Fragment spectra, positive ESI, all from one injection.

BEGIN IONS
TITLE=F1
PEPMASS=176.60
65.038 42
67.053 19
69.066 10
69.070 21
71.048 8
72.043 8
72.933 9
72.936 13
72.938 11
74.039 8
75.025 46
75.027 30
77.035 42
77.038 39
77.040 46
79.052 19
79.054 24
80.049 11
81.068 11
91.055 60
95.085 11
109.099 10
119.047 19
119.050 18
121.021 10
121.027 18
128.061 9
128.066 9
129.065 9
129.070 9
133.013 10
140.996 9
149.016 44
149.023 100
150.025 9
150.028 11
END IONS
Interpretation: Unknown. RT = 0.0 min

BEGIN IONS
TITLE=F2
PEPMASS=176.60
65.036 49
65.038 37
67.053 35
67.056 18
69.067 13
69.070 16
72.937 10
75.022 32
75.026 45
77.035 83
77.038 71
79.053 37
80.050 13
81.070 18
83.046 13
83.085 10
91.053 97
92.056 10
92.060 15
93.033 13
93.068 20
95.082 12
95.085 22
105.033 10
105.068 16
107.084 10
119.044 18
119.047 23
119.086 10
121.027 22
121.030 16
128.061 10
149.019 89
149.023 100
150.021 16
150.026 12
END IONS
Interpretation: No annotation. RT = 0.0 min

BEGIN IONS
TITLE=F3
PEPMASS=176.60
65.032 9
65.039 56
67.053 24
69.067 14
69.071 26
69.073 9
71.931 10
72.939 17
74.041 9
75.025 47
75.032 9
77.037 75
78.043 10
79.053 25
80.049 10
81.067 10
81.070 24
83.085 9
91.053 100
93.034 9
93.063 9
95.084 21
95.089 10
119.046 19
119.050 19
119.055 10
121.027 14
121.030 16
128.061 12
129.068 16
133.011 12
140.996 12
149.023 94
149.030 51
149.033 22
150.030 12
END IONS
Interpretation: Unassigned. RT = 0.0 min

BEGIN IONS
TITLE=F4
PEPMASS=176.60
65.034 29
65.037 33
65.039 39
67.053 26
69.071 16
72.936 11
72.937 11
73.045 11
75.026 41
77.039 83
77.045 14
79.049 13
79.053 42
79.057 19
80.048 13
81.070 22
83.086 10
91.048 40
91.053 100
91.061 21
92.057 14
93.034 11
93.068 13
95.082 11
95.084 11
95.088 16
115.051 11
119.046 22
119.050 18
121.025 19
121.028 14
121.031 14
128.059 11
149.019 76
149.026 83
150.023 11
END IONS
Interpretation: No annotation. RT = 0.1 min

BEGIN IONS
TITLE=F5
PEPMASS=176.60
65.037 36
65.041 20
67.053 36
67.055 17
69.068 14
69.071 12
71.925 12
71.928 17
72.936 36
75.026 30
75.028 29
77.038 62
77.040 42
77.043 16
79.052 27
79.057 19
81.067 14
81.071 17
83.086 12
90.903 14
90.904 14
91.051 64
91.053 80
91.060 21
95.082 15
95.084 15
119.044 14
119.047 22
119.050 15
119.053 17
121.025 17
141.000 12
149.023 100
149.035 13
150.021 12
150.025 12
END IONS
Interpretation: Not annotated. RT = 0.1 min

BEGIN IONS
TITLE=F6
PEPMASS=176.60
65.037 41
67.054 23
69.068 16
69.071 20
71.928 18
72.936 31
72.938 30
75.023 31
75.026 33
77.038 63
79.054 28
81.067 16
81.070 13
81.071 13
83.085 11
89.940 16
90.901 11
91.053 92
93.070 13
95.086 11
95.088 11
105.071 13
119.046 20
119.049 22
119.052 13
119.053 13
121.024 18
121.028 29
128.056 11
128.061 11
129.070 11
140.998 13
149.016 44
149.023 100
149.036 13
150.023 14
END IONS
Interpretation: Unknown. RT = 0.1 min

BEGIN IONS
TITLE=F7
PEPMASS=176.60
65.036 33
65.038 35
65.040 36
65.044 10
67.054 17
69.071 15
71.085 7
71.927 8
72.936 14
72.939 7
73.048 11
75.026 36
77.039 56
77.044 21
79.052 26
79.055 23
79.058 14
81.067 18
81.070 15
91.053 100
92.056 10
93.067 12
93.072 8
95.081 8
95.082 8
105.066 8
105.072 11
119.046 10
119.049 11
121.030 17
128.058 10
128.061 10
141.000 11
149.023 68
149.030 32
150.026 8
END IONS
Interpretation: No confident match or formula. RT = 0.1 min

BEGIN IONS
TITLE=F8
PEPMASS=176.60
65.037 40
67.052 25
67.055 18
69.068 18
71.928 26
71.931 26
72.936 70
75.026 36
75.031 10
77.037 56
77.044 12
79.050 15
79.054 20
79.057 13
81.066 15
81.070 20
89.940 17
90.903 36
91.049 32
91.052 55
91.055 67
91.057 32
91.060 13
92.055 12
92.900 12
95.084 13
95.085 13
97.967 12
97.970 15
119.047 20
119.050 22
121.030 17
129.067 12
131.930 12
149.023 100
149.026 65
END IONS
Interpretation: Unknown. RT = 0.2 min

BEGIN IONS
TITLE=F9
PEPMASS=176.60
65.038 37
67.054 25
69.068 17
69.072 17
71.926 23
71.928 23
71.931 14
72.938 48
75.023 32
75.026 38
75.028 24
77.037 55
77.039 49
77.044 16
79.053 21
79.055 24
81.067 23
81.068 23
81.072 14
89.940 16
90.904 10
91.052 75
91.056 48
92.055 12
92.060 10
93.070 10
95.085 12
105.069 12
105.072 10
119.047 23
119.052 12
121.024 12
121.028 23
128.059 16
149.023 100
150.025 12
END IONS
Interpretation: No confident match or formula. RT = 0.2 min

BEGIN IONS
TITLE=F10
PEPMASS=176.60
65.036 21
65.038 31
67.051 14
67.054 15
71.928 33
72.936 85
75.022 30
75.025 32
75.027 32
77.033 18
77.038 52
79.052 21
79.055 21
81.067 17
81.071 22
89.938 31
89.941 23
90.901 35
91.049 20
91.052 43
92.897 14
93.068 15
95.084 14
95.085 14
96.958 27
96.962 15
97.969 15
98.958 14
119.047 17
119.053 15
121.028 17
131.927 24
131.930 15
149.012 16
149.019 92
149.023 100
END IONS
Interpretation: Not annotated. RT = 0.3 min

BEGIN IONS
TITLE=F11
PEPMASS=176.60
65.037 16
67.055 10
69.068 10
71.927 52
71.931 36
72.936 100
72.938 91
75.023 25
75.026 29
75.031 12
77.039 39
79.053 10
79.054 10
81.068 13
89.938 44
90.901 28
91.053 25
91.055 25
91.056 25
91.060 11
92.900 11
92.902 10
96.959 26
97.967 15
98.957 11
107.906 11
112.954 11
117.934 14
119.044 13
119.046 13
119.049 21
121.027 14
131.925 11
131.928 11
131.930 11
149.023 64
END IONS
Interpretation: No annotation. RT = 0.3 min

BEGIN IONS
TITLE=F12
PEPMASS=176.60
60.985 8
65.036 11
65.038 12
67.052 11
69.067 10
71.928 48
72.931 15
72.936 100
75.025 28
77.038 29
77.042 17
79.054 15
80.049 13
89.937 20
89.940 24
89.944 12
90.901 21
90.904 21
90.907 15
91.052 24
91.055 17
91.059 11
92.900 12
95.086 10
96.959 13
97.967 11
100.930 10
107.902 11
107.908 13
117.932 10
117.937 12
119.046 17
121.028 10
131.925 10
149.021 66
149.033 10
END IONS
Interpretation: Not annotated. RT = 0.3 min

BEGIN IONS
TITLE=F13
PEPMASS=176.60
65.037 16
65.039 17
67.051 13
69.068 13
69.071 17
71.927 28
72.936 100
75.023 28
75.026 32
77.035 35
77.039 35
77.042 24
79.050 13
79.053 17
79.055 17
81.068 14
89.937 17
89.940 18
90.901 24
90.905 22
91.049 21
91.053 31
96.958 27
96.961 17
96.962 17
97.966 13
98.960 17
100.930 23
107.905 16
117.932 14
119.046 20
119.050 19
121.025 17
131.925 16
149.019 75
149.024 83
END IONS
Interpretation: No annotation. RT = 0.3 min

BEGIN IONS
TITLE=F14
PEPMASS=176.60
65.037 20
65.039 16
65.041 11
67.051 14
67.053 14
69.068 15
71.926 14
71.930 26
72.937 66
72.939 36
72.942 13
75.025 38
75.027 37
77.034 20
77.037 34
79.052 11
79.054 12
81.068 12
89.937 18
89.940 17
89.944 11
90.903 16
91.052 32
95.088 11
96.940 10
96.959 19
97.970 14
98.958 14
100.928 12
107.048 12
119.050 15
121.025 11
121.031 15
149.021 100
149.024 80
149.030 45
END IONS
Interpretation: Not annotated. RT = 0.3 min

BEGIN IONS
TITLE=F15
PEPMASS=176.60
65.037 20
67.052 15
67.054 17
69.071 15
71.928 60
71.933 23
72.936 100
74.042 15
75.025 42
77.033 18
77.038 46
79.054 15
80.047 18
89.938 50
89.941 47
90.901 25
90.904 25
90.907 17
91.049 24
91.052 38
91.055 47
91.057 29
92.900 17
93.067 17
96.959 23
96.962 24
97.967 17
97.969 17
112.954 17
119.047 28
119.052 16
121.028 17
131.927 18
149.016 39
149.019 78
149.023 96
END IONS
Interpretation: Unknown. RT = 0.4 min

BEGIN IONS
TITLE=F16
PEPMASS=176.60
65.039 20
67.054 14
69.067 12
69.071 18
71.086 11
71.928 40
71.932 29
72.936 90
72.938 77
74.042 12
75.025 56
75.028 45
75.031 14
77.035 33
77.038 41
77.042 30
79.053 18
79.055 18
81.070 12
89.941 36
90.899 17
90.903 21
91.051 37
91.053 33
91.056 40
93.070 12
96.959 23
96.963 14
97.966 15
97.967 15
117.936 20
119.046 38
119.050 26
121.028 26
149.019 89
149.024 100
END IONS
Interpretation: Not annotated. RT = 0.4 min

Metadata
Organism listed for the study: Water
Run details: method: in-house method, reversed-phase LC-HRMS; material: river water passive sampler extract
Keywords: Network
